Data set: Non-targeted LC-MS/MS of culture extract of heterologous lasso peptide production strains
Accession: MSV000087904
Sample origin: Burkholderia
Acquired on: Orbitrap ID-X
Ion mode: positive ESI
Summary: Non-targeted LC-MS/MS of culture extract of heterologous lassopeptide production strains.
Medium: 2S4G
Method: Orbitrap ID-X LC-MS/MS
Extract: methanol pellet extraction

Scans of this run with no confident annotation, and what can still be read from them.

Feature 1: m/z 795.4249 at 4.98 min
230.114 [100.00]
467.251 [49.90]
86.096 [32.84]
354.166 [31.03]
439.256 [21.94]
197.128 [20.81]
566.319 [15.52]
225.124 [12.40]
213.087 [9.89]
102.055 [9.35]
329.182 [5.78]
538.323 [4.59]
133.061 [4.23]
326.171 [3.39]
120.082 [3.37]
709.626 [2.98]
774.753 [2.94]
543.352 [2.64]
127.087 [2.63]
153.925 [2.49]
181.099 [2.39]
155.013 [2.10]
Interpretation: Likely formula C36H58N8O12 ([M+H]+, ion C36H59N8O12+). Estimated probability 0.73.
Fragment ions: 230.114: C9H16N3O4+; 225.124: C11H17N2O3+; 213.087: C9H13N2O4+; 197.128: C10H17N2O2+; 133.061: C4H9N2O3+; 102.055: C4H8NO2+; 86.096: C5H12N+

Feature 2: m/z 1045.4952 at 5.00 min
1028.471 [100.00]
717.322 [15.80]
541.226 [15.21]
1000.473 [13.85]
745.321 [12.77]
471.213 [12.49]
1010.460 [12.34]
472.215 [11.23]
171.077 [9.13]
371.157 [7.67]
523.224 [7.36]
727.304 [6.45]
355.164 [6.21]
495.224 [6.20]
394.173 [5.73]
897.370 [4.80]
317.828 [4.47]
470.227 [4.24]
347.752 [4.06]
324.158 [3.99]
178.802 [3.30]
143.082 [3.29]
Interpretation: Mass differences fit H2O + NH3 to 1010.460, CH3NO to 1000.473. Small ions: 171.077 C7H11N2O3+. Formula: undetermined. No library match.

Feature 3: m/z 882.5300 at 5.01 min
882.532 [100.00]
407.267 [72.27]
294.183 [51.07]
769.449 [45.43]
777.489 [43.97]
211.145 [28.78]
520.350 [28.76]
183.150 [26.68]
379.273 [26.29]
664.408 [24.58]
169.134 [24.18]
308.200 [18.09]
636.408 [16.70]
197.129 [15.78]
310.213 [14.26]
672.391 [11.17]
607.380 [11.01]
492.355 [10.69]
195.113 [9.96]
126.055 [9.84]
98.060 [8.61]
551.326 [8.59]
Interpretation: Small ions: 169.134 C9H17N2O+, 126.055 C6H8NO2+, 98.060 C5H8NO+. Formula: undetermined. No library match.

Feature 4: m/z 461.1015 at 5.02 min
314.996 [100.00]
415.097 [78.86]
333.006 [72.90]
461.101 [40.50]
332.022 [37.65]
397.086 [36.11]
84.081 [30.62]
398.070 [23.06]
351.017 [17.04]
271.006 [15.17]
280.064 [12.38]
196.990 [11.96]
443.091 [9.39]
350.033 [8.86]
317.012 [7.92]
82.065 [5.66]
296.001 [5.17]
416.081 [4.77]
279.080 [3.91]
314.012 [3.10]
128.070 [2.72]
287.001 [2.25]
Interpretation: Mass differences fit CH2O2 to 415.097, CH2O2 + H2O to 397.086. Tentative formulas, best first: C21H21N2O8S+, score 0.56. If right, neutral C21H20N2O8S, [M+H]+. If C21H21N2O8S+: peaks explained: 443.091 C21H19N2O7S+, 416.081 C20H18NO7S+, 415.097 C20H19N2O6S+, 398.070 C20H16NO6S+, 397.086 C20H17N2O5S+, 351.017 C15H11O8S+, 350.033 C15H12NO7S+, 333.006 C15H9O7S+, 332.022 C15H10NO6S+, 317.012 C15H9O6S+, 280.064 C13H14NO4S+, 196.990 C8H5O4S+, 84.081 C5H10N+, 82.065 C5H8N+. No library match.

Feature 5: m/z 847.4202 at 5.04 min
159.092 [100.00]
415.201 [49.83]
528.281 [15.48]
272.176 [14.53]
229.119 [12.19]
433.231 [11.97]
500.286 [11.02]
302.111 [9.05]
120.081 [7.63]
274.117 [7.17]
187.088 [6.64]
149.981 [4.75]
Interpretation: Small ions: 159.092 C10H11N2+, 120.081 C8H10N+. Formula: undetermined. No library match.

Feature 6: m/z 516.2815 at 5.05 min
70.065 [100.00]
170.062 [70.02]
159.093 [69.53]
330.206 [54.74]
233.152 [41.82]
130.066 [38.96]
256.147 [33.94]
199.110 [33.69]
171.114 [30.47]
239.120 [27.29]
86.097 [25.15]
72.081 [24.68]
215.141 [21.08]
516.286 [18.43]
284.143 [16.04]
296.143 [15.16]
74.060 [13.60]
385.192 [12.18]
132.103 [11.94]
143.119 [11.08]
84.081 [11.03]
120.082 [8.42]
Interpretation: Best ion formula, uncertain: C26H38N5O6+. Estimated probability 0.51.
Fragment ions: 516.286: C26H38N5O6+ (precursor); 385.192: C25H25N2O2+; 330.206: C20H28NO3+; 233.152: C13H19N3O+•; 215.141: C13H17N3+•; 199.110: C12H13N3+•; 132.103: C6H14NO2+; 120.082: C8H10N+; 86.097: C5H12N+; 84.081: C5H10N+; 74.060: C3H8NO+; 72.081: C4H10N+; 70.065: C4H8N+

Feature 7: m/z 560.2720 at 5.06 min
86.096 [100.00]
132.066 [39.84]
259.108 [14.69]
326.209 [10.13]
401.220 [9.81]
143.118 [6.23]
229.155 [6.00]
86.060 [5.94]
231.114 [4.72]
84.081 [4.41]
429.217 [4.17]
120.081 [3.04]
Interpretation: Small ions: 143.118 C7H15N2O+, 132.066 C5H10NO3+, 86.096 C5H12N+, 86.060 C4H8NO+. Tentative formulas, best first: C27H38N5O8+, score 0.11. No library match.

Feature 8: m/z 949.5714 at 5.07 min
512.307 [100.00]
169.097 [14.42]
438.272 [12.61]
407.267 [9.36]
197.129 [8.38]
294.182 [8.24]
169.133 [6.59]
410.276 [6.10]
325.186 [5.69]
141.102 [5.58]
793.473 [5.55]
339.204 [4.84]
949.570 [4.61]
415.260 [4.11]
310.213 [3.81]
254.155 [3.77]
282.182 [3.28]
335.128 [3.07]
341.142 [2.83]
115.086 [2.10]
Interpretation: Small ions: 169.097 C8H13N2O2+, 141.102 C7H13N2O+. Formula: undetermined. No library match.

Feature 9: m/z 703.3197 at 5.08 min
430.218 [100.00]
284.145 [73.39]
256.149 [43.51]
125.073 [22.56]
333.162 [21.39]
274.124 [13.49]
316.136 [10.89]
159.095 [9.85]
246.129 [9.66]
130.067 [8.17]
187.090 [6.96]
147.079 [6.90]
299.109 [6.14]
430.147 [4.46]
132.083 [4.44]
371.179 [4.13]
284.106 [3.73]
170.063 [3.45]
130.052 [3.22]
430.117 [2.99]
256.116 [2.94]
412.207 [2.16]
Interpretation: [M+H]+ of C35H42N8O8; a weak lead is NC(=O)CCC(NC(=O)C(Cc1c[nH]c2ccccc12)NC(=O)C1CCCN1C(=O)C(Cc1c[nH]c2ccccc12)NC(=O)C(N)CO)C(=O)O or something close to it. Class: Polypeptides. A better scan would help confirm this. Estimated probability 0.65.
Structure candidates for C35H42N8O8 [M+H]+, most likely first: NC(=O)CCC(NC(=O)C(Cc1c[nH]c2ccccc12)NC(=O)C1CCCN1C(=O)C(Cc1c[nH]c2ccccc12)NC(=O)C(N)CO)C(=O)O (0.65); not listed (0.35)
Fragment ions: 430.147: C18H20N7O6+; 316.136: C10H18N7O5+; 299.109: C10H15N6O5+; 284.145: C9H22N3O7+; 274.124: C7H20N3O8+; 256.149: C8H22N3O6+; 246.129: C18H16N+

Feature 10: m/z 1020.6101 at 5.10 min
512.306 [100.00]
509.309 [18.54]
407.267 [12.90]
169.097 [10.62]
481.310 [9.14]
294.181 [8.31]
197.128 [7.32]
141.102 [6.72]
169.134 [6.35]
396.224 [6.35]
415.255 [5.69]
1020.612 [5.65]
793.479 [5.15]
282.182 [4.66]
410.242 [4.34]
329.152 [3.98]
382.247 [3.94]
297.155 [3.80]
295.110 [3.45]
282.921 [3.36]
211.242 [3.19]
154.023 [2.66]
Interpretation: Small ions: 169.134 C9H17N2O+, 169.097 C8H13N2O2+, 141.102 C7H13N2O+. Formula: undetermined. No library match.

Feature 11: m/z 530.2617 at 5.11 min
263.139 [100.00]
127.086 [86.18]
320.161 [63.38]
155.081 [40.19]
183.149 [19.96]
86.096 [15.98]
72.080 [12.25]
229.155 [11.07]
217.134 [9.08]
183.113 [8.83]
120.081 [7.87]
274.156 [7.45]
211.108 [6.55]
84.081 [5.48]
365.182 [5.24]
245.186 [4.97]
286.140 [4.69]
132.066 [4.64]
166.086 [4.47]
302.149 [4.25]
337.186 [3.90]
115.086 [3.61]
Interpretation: Best ion formula, uncertain: C26H36N5O7+. Estimated probability 0.83.
Fragment ions: 365.182: C17H25N4O5+; 320.161: C16H22N3O4+; 302.149: C16H20N3O3+; 286.140: C12H20N3O5+; 263.139: C14H19N2O3+; 245.186: C12H25N2O3+; 229.155: C11H21N2O3+; 217.134: C13H17N2O+; 211.108: C10H15N2O3+; 183.149: C10H19N2O+; 183.113: C9H15N2O2+; 166.086: C9H12NO2+; 155.081: C7H11N2O2+; 132.066: C5H10NO3+; 127.086: C6H11N2O+; 120.081: C8H10N+; 86.096: C5H12N+; 84.081: C5H10N+; 72.080: C4H10N+

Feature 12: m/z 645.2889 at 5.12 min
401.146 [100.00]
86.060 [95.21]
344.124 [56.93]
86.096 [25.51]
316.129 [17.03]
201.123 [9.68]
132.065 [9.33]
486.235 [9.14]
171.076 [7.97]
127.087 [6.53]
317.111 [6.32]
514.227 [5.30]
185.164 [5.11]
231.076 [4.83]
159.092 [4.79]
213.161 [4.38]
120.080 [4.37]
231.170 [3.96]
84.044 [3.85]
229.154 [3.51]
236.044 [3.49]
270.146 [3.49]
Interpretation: Small ions: 171.076 C7H11N2O3+, 132.065 C5H10NO3+, 127.087 C6H11N2O+, 86.096 C5H12N+, 86.060 C4H8NO+. Formula: undetermined. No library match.

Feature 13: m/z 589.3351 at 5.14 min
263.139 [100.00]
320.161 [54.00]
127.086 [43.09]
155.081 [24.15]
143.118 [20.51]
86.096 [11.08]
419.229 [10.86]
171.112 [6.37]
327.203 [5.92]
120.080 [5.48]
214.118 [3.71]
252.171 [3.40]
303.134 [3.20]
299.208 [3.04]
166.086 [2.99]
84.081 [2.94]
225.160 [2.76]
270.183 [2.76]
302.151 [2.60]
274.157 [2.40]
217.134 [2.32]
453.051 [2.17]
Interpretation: Best ion formula, uncertain: C29H45N6O7+. This ion alone may not settle the call. Estimated probability 0.50.
Fragment ions: 419.229: C21H31N4O5+; 327.203: C15H27N4O4+; 320.161: C16H22N3O4+; 263.139: C14H19N2O3+; 171.112: C8H15N2O2+; 155.081: C7H11N2O2+; 143.118: C7H15N2O+; 127.086: C6H11N2O+; 120.080: C8H10N+; 86.096: C5H12N+

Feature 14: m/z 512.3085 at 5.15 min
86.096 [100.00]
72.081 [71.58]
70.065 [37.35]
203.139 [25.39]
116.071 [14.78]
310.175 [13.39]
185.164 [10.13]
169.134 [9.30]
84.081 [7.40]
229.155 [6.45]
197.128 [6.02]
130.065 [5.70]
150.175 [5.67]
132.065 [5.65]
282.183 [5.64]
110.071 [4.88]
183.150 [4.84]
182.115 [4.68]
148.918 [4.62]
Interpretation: Best ion formula, uncertain: C24H42N5O7+. A better scan would help confirm this. Estimated probability 0.71.
Fragment ions: 310.175: C15H24N3O4+; 229.155: C11H21N2O3+; 203.139: C9H19N2O3+; 197.128: C10H17N2O2+; 183.150: C10H19N2O+; 169.134: C9H17N2O+; 132.065: C5H10NO3+; 130.065: C9H8N+; 116.071: C5H10NO2+; 110.071: C5H8N3+; 86.096: C5H12N+; 84.081: C5H10N+; 72.081: C4H10N+; 70.065: C4H8N+

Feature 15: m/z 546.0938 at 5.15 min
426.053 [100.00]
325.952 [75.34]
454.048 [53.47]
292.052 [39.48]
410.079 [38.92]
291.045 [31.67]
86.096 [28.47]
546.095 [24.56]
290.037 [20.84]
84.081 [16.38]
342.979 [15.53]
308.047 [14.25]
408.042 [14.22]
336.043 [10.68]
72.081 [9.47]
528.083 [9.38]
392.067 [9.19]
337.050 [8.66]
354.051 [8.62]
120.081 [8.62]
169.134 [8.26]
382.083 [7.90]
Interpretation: Small ions: 169.134 C9H17N2O+, 120.081 C8H10N+, 86.096 C5H12N+, 84.081 C5H10N+, 72.081 C4H10N+. Formula: undetermined. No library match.

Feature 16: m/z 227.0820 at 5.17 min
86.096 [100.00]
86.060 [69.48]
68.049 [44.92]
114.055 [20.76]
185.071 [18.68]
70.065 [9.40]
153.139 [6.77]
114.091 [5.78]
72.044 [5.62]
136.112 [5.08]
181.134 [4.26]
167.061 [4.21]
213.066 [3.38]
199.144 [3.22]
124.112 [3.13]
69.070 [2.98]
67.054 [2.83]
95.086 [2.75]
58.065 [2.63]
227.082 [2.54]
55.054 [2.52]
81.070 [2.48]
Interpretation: Best ion formula, uncertain: C13H11N2O2+. A better scan would help confirm this.

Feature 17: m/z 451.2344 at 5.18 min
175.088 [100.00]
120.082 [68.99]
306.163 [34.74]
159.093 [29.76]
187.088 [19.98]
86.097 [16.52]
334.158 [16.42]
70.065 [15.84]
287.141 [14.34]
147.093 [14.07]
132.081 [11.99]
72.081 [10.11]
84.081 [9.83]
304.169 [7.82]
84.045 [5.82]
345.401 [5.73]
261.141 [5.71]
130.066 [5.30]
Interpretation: Ion formula C25H31N4O4+; adduct and structure open. A better scan would help confirm this.

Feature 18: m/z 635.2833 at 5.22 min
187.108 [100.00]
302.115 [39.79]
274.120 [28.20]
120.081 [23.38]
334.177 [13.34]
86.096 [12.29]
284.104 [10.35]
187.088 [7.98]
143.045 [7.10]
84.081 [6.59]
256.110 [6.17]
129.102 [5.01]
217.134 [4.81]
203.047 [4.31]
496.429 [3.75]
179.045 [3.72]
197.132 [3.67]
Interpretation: Small ions: 143.045 C5H7N2O3+, 129.102 C6H13N2O+, 120.081 C8H10N+, 86.096 C5H12N+, 84.081 C5H10N+. Formula: undetermined. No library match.

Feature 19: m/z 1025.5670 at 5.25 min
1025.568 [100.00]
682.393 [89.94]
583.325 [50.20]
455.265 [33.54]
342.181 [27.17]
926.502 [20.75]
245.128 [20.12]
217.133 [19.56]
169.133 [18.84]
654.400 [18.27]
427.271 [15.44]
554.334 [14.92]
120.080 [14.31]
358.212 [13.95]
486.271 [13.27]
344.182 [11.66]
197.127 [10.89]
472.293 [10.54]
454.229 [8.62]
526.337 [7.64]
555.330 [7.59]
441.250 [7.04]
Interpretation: Best ion formula, uncertain: C50H77N10O13+. Estimated probability 0.51.
Fragment ions: 1025.568: C50H77N10O13+ (precursor); 358.212: C20H28N3O3+; 342.181: C19H24N3O3+; 245.128: C14H17N2O2+; 217.133: C13H17N2O+; 197.127: C8H15N5O+•; 169.133: C9H17N2O+; 120.080: C8H10N+

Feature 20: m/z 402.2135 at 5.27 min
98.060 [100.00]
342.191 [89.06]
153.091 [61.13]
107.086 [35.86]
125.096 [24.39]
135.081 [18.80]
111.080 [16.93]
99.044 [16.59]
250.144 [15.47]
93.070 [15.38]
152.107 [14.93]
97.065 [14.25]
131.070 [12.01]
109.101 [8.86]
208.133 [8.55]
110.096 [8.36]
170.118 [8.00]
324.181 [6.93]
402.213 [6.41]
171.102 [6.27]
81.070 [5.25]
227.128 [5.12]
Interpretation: Likely formula C19H31NO8 ([M+H]+, ion C19H32NO8+). Estimated probability 0.71.
Fragment ions: 402.213: C19H32NO8+ (precursor); 342.191: C17H28NO6+ (C2H4O2 lost); 324.181: C17H26NO5+ (C2H6O3 lost); 250.144: C14H20NO3+; 227.128: C12H19O4+; 208.133: C12H18NO2+; 171.102: C9H15O3+; 170.118: C9H16NO2+; 153.091: C9H13O2+; 152.107: C9H14NO+; 135.081: C9H11O+; 131.070: C6H11O3+; 125.096: C8H13O+; 111.080: C7H11O+; 110.096: C7H12N+; 109.101: C8H13+; 107.086: C8H11+; 99.044: C5H7O2+; 98.060: C5H8NO+; 97.065: C6H9O+; 93.070: C7H9+; 81.070: C6H9+

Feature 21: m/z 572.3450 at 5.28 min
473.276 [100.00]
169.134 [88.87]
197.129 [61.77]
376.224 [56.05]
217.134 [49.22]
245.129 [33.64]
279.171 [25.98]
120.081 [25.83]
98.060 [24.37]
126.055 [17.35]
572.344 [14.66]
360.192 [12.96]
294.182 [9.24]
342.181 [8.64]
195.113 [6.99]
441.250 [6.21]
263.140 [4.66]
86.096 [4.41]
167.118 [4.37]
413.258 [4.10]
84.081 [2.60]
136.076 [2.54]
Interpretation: [M+H]+ of C30H45N5O6; a weak lead is CC(C)CC(NC(=O)C(Cc1ccccc1)NC(=O)C1CCCN1C(=O)C1CCCN1C(=O)C(N)C(C)C)C(=O)O or something close to it. Class: Polypeptides. Estimated probability 0.57.
Structure candidates for C30H45N5O6 [M+H]+, most likely first: CC(C)CC(NC(=O)C(Cc1ccccc1)NC(=O)C1CCCN1C(=O)C1CCCN1C(=O)C(N)C(C)C)C(=O)O (0.57); CCC(C)C(NC(=O)C(Cc1ccccc1)NC(=O)C1CCCN1C(=O)C1CCCN1C(=O)C(N)C(C)C)C(=O)O (in silico) (0.05); not listed (0.38)
Fragment ions: 572.344: C30H46N5O6+ (precursor); 473.276: C25H37N4O5+ (C5H9NO lost); 441.250: C24H33N4O4+; 413.258: C28H33N2O+; 376.224: C20H30N3O4+; 360.192: C19H26N3O4+; 342.181: C19H24N3O3+; 294.182: C15H24N3O3+; 279.171: C15H23N2O3+; 263.140: C14H19N2O3+; 245.129: C14H17N2O2+; 217.134: C13H17N2O+; 197.129: C10H17N2O2+; 195.113: C10H15N2O2+; 169.134: C9H17N2O+; 167.118: C9H15N2O+; 126.055: C6H8NO2+; 120.081: C8H10N+; 98.060: C5H8NO+; 86.096: C5H12N+

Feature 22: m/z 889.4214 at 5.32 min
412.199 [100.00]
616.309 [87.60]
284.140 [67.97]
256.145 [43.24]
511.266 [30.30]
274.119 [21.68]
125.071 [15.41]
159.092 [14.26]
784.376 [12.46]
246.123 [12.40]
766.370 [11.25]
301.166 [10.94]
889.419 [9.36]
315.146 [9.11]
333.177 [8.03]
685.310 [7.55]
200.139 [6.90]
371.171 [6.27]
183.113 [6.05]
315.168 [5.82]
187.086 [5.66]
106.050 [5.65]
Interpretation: Small ions: 159.092 C10H11N2+, 125.071 C6H9N2O+, 106.050 C3H8NO3+. Formula: undetermined. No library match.
